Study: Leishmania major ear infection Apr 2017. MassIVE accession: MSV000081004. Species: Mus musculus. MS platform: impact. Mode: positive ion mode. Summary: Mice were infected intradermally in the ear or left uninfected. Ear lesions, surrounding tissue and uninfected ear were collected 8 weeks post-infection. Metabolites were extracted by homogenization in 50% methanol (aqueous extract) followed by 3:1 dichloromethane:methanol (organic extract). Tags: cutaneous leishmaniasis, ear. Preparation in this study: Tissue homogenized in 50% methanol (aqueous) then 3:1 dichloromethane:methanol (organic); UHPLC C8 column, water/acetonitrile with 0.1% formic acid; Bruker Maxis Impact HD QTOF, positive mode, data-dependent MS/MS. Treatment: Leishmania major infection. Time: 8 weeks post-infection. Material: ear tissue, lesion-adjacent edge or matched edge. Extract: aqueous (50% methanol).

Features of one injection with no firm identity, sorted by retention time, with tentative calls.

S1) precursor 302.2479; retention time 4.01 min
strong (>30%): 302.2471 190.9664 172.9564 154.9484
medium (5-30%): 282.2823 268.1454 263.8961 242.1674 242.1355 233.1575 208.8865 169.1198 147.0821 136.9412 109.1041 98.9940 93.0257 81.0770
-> Best ion formula, uncertain: C20H32NO+. Some main peaks are unassigned, so the spectrum may be mixed.

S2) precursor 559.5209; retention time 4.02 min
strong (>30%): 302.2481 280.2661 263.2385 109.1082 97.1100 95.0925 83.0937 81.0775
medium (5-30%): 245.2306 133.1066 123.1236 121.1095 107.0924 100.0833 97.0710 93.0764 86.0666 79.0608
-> Ion formula C36H67N2O2+; adduct and structure open. Another ion of the same compound would help confirm this. Some main peaks are unassigned, so the spectrum may be mixed.

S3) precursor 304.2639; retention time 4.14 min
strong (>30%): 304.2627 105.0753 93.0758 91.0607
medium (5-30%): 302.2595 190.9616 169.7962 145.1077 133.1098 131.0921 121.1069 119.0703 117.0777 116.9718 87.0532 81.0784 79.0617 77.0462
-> Best ion formula, uncertain: C20H34NO+. Some main peaks are unassigned, so the spectrum may be mixed.

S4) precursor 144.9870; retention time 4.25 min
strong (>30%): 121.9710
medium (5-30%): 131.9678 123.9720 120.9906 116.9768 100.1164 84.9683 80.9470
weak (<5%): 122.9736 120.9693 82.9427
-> Reads as inorganic or metal-containing ion. Estimated probability 0.80.

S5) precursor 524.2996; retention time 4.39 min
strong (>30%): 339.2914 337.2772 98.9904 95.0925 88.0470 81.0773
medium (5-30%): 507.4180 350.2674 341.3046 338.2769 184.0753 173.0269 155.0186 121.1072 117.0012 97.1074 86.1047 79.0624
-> Ion formula C24H47NO9P+; adduct and structure open. Some main peaks are unassigned, so the spectrum may be mixed.

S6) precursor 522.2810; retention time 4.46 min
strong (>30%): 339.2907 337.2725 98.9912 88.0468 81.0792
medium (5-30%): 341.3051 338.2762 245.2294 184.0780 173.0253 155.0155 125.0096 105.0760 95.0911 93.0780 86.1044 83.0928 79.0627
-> Best ion formula, uncertain: C24H45NO9P+.

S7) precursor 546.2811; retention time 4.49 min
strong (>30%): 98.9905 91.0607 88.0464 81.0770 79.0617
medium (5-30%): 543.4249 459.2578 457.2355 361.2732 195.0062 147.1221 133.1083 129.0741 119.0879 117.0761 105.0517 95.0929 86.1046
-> Best ion formula, uncertain: C26H45NO9P+. This scan alone may not settle the call.

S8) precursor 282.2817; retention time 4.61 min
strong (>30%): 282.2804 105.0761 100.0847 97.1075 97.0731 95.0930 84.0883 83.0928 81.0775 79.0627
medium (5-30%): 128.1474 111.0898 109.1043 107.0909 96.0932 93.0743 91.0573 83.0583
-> Best ion formula, uncertain: C18H36NO+. This scan alone may not settle the call. Some main peaks are unassigned, so the spectrum may be mixed.

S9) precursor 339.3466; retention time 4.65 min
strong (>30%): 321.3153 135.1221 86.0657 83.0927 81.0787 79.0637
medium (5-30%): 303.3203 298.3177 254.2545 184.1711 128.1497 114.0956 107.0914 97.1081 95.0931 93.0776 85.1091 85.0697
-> Formula: undetermined. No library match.

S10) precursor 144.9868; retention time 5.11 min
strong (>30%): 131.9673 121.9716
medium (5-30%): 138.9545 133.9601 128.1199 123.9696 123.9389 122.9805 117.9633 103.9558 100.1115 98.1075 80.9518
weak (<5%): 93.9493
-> Reads as inorganic or metal-containing ion. Estimated probability 0.80.

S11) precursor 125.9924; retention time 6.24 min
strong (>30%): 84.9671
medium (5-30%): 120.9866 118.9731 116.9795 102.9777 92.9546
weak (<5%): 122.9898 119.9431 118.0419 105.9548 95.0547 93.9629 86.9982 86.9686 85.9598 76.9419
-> Reads as inorganic or metal-containing ion. Estimated probability 0.80.

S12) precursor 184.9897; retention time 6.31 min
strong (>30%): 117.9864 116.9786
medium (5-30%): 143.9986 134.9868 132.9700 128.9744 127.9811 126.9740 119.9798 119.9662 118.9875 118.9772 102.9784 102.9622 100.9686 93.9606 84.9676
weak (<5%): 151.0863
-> Reads as inorganic or metal-containing ion. Estimated probability 0.80.

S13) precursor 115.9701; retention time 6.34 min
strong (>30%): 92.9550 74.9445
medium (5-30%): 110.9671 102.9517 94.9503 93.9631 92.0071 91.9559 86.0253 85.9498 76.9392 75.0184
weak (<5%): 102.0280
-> Reads as inorganic or metal-containing ion. Estimated probability 0.80.

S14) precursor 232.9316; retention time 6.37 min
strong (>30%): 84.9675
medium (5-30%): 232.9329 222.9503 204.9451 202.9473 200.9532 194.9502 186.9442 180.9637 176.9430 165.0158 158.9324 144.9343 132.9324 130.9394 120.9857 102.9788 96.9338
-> Reads as inorganic or metal-containing ion. This scan alone may not settle the call. Estimated probability 0.78.

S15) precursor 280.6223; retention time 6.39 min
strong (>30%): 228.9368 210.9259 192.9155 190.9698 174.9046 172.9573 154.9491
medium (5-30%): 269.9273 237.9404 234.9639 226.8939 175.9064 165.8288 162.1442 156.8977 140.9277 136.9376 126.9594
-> Reads as inorganic or metal-containing ion. This scan alone may not settle the call. Estimated probability 0.64.

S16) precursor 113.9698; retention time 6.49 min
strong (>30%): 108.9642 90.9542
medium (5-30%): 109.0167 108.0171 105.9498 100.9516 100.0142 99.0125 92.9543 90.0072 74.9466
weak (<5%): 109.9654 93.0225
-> Reads as inorganic or metal-containing ion. Estimated probability 0.80.

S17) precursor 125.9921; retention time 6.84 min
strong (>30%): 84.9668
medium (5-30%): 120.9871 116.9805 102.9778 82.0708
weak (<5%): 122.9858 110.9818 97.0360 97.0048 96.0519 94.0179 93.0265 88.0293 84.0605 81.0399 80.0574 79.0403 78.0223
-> Reads as inorganic or metal-containing ion. Estimated probability 0.80.

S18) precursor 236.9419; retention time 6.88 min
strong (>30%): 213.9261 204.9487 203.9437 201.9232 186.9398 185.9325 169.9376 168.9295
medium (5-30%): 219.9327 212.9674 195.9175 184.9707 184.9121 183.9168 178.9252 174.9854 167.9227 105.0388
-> Reads as inorganic or metal-containing ion. Estimated probability 0.80.

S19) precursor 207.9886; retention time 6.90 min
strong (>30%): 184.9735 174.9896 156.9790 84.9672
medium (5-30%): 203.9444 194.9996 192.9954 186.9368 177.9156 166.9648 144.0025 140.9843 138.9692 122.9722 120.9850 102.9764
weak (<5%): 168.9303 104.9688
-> Reads as inorganic or metal-containing ion. Estimated probability 0.80.

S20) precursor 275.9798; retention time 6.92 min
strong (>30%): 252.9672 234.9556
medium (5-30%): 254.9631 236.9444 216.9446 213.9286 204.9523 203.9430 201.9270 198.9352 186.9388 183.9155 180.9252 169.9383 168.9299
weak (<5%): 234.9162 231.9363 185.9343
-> Reads as inorganic or metal-containing ion. Estimated probability 0.80.

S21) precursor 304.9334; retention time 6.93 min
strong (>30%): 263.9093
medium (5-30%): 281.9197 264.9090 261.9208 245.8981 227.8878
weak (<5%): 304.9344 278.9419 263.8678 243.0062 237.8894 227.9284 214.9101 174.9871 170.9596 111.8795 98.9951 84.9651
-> Reads as inorganic or metal-containing ion. This scan alone may not settle the call. Estimated probability 0.78.

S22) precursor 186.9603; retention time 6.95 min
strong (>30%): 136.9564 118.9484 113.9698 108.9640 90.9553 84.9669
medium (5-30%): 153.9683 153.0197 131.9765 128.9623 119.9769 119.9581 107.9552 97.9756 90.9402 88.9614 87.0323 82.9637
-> Reads as inorganic or metal-containing ion. Estimated probability 0.80.
